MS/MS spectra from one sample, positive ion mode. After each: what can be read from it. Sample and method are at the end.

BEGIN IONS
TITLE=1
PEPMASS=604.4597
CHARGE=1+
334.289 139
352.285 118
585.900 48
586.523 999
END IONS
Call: Composition C33H66NO6S+; not identified further. This scan alone may not settle the call. Much of the strong signal is not assigned to this ion. RT = 797 s

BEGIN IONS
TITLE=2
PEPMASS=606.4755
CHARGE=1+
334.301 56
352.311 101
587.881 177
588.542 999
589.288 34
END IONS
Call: Composition C33H68NO6S+; not identified further. This scan alone may not settle the call. Much of the strong signal is not assigned to this ion. RT = 799 s

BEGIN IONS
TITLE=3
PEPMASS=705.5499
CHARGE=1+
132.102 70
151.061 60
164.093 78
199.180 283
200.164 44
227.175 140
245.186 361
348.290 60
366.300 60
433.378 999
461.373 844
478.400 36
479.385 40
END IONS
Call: Low-mass fragments fit 164.093 C7H10N5+, 132.102 C6H14NO2+. RT = 799 s

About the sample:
Source given for the study: soil microbial community
MS platform: LTQ Orbitrap Velos Pro
Study design: Arid grassland soil was dried at 45 C for 7 days to simulate summer drought, then wet to 19% water content. The soil lipidome was profiled over the first 180 min after wet-up, compared with the dry soil at 0 min.
Preparation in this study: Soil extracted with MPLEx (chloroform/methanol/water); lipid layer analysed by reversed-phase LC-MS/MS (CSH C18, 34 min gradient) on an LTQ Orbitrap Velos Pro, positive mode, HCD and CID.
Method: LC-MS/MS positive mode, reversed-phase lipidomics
Material: arid grassland soil
Time: 30 min after wet-up
Treatment: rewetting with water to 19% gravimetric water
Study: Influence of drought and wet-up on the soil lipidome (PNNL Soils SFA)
Tags: soil lipidomics, drought, wet-up
